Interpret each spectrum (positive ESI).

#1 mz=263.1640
(55.0550,0.198) (C4H7+); (58.0660,0.129); (67.0550,0.059) (C5H7+); (69.0707,0.059) (C5H9+); (81.0706,0.073) (C6H9+); (91.0547,0.146) (C7H7+); (93.0705,0.133) (C7H9+); (95.0862,0.063) (C7H11+); (105.0704,0.181) (C8H9+); (107.0859,0.132) (C8H11+); (109.1018,0.056) (C8H13+); (111.0809,0.127) (C7H11O+); (119.0859,0.254) (C9H11+); (124.0756,0.069); (133.1013,0.061) (C10H13+); (137.0232,0.055) (C7H5O3+); (147.0805,0.397) (C10H11O+); (149.0958,0.076) (C10H13O+); (161.1324,0.289) (C12H17+); (203.1071,0.209) (C13H15O2+); (203.1435,0.120) (C14H19O+); (217.1593,0.369) (C15H21O+); (221.1175,0.146) (C13H17O3+); (223.1441,0.494); (245.1165,0.162); (245.1539,0.522) (C16H21O2+); (246.1549,0.076); (263.1640,1.000) (precursor)
-> Ion formula probably C16H23O3+. Possibly formed in the source. (p = 0.89). Retention time: 6.4 min.

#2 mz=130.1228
(53.0030,0.201); (56.0585,0.026); (57.0708,0.899) (C4H9+); (58.0659,0.176) (C3H8N+); (60.0452,0.580) (C2H6NO+); (69.0704,0.057) (C5H9+); (71.0862,0.119) (C5H11+); (72.0451,0.031); (72.0815,0.137) (C4H10N+); (74.0972,0.228) (C4H12N+); (75.0559,0.055); (84.0814,0.036); (85.1018,1.000) (C6H13+); (86.0971,0.036); (86.1051,0.029); (88.0395,0.027); (88.0765,0.034); (93.0478,0.026); (97.0079,0.035); (103.0868,0.064); (130.1227,0.577) (precursor)
-> Likely formula C7H15NO ([M+H]+, ion C7H16NO+). (p = 0.84). Retention time: 4.5 min.

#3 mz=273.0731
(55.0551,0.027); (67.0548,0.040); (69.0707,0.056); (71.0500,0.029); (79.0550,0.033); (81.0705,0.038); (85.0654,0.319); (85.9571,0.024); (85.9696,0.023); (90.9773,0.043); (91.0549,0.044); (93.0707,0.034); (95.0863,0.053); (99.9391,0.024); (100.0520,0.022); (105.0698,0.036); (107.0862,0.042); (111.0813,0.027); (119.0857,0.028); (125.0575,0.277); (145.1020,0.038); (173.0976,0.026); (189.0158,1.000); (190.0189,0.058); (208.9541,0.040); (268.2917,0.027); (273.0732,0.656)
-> Formula candidates: C8H18O8P+, score 0.67; C13H14NaO5+, score 0.19. The first would be C8H17O8P as [M+H]+. Under C8H18O8P+: fragment formulas: 189.0158 C3H10O7P+, 107.0862 C8H11+, 95.0863 C7H11+, 91.0549 C7H7+, 85.0654 C5H9O+, 69.0707 C5H9+, 67.0548 C5H7+. Retention time: 5.8 min.

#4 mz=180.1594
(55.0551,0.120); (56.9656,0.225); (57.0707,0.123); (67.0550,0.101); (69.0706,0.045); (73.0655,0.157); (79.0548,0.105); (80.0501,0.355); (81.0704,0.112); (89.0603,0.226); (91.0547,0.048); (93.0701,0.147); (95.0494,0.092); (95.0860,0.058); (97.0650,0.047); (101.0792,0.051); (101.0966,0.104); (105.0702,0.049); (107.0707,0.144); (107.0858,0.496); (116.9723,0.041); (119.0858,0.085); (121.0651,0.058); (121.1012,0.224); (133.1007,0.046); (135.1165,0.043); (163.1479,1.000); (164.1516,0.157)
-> The ion is C8H22NO3+. A better scan would help confirm this. Retention time: 4.9 min.

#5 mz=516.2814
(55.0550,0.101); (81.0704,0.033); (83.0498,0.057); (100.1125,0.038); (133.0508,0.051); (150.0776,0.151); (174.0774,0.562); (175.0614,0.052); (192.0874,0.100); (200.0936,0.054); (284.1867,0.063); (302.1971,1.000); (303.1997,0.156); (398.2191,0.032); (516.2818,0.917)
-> Formula candidates: C26H38N5O6+, score 0.15. Small ions: 174.0774 C8H8N5+, 150.0776 C6H8N5+, 133.0508 C6H5N4+, 83.0498 C5H7O+. Retention time: 5.5 min.

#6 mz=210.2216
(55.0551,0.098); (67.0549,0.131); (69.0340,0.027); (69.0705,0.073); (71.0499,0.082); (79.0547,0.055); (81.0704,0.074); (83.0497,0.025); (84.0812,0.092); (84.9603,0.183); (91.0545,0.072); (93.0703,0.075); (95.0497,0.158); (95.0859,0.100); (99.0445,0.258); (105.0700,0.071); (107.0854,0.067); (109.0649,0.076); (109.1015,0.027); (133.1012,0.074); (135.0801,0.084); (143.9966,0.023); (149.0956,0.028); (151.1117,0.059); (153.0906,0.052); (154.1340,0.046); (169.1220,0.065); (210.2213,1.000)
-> Ion formula probably C14H28N+. The call may need more than this one scan. Retention time: 5.8 min.

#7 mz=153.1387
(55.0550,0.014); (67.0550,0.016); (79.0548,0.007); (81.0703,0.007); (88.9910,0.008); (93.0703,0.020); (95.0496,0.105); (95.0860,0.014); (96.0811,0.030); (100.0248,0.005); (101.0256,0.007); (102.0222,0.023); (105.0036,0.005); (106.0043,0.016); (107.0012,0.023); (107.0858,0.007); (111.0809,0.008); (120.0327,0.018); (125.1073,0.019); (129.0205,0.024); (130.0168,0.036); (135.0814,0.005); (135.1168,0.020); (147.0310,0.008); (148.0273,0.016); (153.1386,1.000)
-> Ion formula probably C9H17N2+. Retention time: 6.0 min.

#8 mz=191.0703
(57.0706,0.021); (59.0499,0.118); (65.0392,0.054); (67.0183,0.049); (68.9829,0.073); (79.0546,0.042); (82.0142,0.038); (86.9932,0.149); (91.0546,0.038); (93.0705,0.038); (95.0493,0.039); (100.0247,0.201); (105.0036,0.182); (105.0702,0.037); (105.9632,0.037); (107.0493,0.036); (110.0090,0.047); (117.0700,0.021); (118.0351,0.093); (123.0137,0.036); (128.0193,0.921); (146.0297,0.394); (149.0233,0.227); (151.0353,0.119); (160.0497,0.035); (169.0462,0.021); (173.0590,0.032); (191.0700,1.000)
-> Ion formula probably C11H11O3+. The call may need more than this one scan. Much of the strong signal is not assigned to this ion. Retention time: 5.6 min.

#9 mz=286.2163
(67.0548,0.011) (C5H7+); (69.0705,0.011) (C5H9+); (79.0548,0.012) (C6H7+); (81.0703,0.013) (C6H9+); (91.0548,0.015) (C7H7+); (93.0704,0.011) (C7H9+); (95.0860,0.005) (C7H11+); (100.1122,0.017) (C6H14N+); (105.0703,0.012) (C8H9+); (107.0859,0.007) (C8H11+); (110.0968,0.024) (C7H12N+); (134.0965,0.081) (C9H12N+); (144.0815,0.009) (C10H10N+); (146.0965,0.022) (C10H12N+); (158.0959,0.015) (C11H12N+); (159.1039,0.036) (C11H13N+•); (160.1117,0.017) (C11H14N+); (172.1116,0.028) (C12H14N+); (174.1277,0.100) (C12H16N+); (175.1313,0.014); (186.1274,0.012) (C13H16N+); (198.1278,0.014) (C14H16N+); (213.1510,0.011) (C15H19N+•); (214.1566,0.006); (228.1746,0.103) (C16H22N+); (229.1780,0.022); (251.1276,0.012); (286.2162,1.000) (precursor)
-> Likely formula C19H27NO ([M+H]+, ion C19H28NO+). (p = 0.87). Retention time: 4.6 min.

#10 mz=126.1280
(53.0393,0.022); (55.0551,0.094) (C4H7+); (56.0503,0.023); (56.9657,0.067); (58.0660,1.000) (C3H8N+); (59.0691,0.021); (67.0550,0.039); (69.0706,0.036); (79.0547,0.023); (81.0705,0.113) (C6H9+); (83.0497,0.024); (84.0812,0.032); (84.9602,0.310); (86.0971,0.237) (C5H12N+); (107.0861,0.023); (126.1278,0.252) (precursor)
-> Ion formula probably C8H16N+. (p = 0.68). Retention time: 5.2 min.

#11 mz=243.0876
(53.0396,0.028) (C4H5+); (55.0550,0.045) (C4H7+); (56.9549,0.023); (57.0708,0.121); (67.0551,0.032) (C5H7+); (68.0251,0.025); (69.0455,0.052) (C3H5N2+); (79.0548,0.033) (C6H7+); (81.0705,0.055); (86.0966,0.029); (91.0548,0.044) (C7H7+); (93.0703,0.037); (98.0610,0.031); (100.1123,0.042); (103.0547,0.068) (C8H7+); (108.0447,0.140) (C6H6NO+); (113.8394,0.031); (130.0656,0.134) (C9H8N+); (142.1226,0.039); (145.0763,0.068) (C9H9N2+); (159.1488,0.034); (170.0710,0.072) (C10H8N3+); (172.0874,0.130) (C10H10N3+); (186.0808,0.030); (198.0667,0.041) (C11H8N3O+); (216.0771,0.076) (C11H10N3O2+); (225.1427,0.187); (243.0872,1.000) (precursor)
-> Ion formula probably C12H11N4O2+. Class: Pteridines and derivatives. (p = 0.88). Retention time: 5.0 min.

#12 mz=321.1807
(53.0395,0.039); (55.0188,0.045) (C3H3O+); (55.0552,0.813) (C4H7+); (59.0612,0.041) (C2H7N2+); (67.0550,0.046) (C5H7+); (69.0343,0.039); (79.0549,0.112) (C6H7+); (81.0704,0.124) (C6H9+); (83.0861,0.396) (C6H11+); (91.0547,0.050) (C7H7+); (93.0707,0.047) (C7H9+); (100.1125,0.998) (C6H14N+); (105.0703,0.096) (C8H9+); (108.0812,1.000) (C7H10N+); (122.0963,0.055) (C8H12N+); (126.0916,0.405) (C7H12NO+); (136.0757,0.372) (C8H10NO+); (141.0695,0.184) (C11H9+); (150.0914,0.675) (C9H12NO+); (168.1019,0.730) (C9H14NO2+); (169.1049,0.038); (178.0862,0.433) (C10H12NO2+); (196.0967,0.248) (C10H14NO3+); (275.1752,0.263) (C16H23N2O2+); (293.1860,0.125) (C16H25N2O3+); (303.1706,0.335) (C17H23N2O3+); (304.1740,0.049); (321.1787,0.247) (precursor)
-> Likely formula C17H24N2O4 ([M+H]+, ion C17H25N2O4+). (p = 0.88). Retention time: 6.4 min.

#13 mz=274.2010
(55.0551,0.039) (C4H7+); (57.0708,0.224) (C4H9+); (67.0547,0.022) (C5H7+); (69.0455,0.028); (71.0864,0.145) (C5H11+); (74.0608,0.117) (C3H8NO+); (79.0549,0.020); (81.0706,0.018); (84.0450,0.152) (C4H6NO+); (91.0547,0.034) (C7H7+); (93.0701,0.022) (C7H9+); (95.0858,0.022) (C7H11+); (99.0446,0.018); (102.0553,0.215) (C4H8NO2+); (105.0704,0.023) (C8H9+); (116.0709,0.296) (C5H10NO2+); (119.0850,0.023) (C9H11+); (129.0703,0.022) (C10H9+); (133.1012,0.022) (C10H13+); (150.0314,0.021); (157.1000,0.020); (162.0764,0.105) (C6H12NO4+); (207.1012,0.030); (214.1800,0.506) (C12H24NO2+); (215.1826,0.081); (239.1273,0.027); (263.9161,0.018); (274.2014,1.000) (precursor)
-> Likely formula C14H27NO4 ([M+H]+, ion C14H28NO4+). Class: Carboxylic acids and derivatives. (p = 0.86). Retention time: 4.9 min.

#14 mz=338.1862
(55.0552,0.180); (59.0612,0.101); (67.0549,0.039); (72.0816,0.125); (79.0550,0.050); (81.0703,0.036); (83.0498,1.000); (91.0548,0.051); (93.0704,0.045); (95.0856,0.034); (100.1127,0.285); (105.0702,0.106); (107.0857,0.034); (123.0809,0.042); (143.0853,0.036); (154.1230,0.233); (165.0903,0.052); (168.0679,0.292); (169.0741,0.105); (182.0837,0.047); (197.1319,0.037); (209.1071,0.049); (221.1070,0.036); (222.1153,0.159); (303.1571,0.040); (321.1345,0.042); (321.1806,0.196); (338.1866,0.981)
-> Formula candidates: C20H24N3O2+, score 0.76. The first would be C20H23N3O2 as [M+H]+. Under C20H24N3O2+: fragment formulas: 209.1071 C14H13N2+, 154.1230 C9H16NO+, 123.0809 C8H11O+, 105.0702 C8H9+, 100.1127 C6H14N+, 93.0704 C7H9+, 91.0548 C7H7+, 83.0498 C5H7O+, 79.0550 C6H7+, 72.0816 C4H10N+, 59.0612 C2H7N2+, 55.0552 C4H7+. Retention time: 5.3 min.

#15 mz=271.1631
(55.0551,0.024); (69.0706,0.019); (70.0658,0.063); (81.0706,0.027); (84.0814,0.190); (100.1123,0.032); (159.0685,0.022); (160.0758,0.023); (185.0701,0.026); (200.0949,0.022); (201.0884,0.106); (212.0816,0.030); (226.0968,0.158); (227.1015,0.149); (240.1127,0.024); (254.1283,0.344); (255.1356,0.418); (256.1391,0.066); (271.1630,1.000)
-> Small ions: 100.1123 C6H14N+, 84.0814 C5H10N+, 70.0658 C4H8N+. Retention time: 5.4 min.

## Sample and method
Species named by the depositors: Water
Sample: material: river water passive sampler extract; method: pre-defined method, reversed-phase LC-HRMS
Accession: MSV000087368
